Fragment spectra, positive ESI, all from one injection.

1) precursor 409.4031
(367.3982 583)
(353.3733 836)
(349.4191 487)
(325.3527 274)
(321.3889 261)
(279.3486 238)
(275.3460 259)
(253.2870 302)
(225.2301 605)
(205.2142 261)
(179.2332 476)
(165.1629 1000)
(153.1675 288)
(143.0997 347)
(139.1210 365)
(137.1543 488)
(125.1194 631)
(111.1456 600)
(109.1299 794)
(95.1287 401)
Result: Composition C27H53O2+; not identified further. This scan alone may not settle the call. Some main peaks are unassigned, so the spectrum may be mixed. RT 40.6 min.

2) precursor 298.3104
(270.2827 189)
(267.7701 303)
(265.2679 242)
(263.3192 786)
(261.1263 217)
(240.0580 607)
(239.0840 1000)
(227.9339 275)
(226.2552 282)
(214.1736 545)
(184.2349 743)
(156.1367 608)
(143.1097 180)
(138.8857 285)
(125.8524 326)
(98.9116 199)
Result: Composition C19H40NO+; not identified further. Some main peaks are unassigned, so the spectrum may be mixed. RT 42.2 min.

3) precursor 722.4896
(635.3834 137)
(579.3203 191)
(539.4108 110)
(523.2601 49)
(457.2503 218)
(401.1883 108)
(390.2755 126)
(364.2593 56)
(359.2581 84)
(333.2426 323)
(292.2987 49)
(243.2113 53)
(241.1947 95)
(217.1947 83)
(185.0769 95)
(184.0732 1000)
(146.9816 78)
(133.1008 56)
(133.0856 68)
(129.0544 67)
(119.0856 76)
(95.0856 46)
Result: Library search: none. No confident formula. Low-mass fragments fit 133.1008 C10H13+, 119.0856 C9H11+. RT 43.1 min.

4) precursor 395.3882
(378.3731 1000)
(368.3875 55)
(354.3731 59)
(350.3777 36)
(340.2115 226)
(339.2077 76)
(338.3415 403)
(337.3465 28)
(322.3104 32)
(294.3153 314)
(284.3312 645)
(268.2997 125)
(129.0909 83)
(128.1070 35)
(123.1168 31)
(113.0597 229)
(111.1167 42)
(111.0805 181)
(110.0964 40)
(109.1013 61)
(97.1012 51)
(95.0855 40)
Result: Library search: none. No confident formula. Low-mass fragments fit 109.1013 C8H13+, 97.1012 C7H13+. RT 43.8 min.

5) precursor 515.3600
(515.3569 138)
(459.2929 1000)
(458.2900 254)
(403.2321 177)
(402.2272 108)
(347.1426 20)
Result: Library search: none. Tentative formulas, best first: C28H51O8+ (score 0.11, explains 84%). RT 43.9 min.

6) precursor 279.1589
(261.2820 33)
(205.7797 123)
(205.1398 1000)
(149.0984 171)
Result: Ion formula probably C16H23O4+. This scan alone may not settle the call. Some main peaks are unassigned, so the spectrum may be mixed. RT 44.3 min.

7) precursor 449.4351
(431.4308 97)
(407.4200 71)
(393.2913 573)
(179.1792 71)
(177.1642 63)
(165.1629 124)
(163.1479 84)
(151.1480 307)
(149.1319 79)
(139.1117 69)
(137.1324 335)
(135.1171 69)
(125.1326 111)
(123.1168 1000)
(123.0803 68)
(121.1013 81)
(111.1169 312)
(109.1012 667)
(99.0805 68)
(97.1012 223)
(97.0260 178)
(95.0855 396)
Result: Likely formula C30H56O2 ([M+H]+, ion C30H57O2+). RT 44.6 min.
Peak assignments: m/z 179.1792 C13H23+; m/z 177.1642 C13H21+; m/z 165.1629 C12H21+; m/z 163.1479 C12H19+; m/z 151.1480 C11H19+; m/z 149.1319 C11H17+; m/z 139.1117 C9H15O+; m/z 137.1324 C10H17+; m/z 135.1171 C10H15+; m/z 125.1326 C9H17+; m/z 123.1168 C9H15+; m/z 123.0803 C8H11O+; m/z 121.1013 C9H13+; m/z 111.1169 C8H15+; m/z 109.1012 C8H13+; m/z 99.0805 C6H11O+; m/z 97.1012 C7H13+; m/z 95.0855 C7H11+

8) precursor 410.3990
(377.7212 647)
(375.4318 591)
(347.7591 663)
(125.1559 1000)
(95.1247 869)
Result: Ion formula probably C26H52NO2+. This scan alone may not settle the call. Some main peaks are unassigned, so the spectrum may be mixed. RT 46.7 min.

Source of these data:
Organism: Homo sapiens
Instrument: LTQ Orbitrap Velos
Study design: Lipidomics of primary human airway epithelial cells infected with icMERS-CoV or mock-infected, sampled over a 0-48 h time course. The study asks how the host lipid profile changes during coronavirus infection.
Time: 24 h
Treatment: mock infection
Material: primary human airway epithelial cells
Method: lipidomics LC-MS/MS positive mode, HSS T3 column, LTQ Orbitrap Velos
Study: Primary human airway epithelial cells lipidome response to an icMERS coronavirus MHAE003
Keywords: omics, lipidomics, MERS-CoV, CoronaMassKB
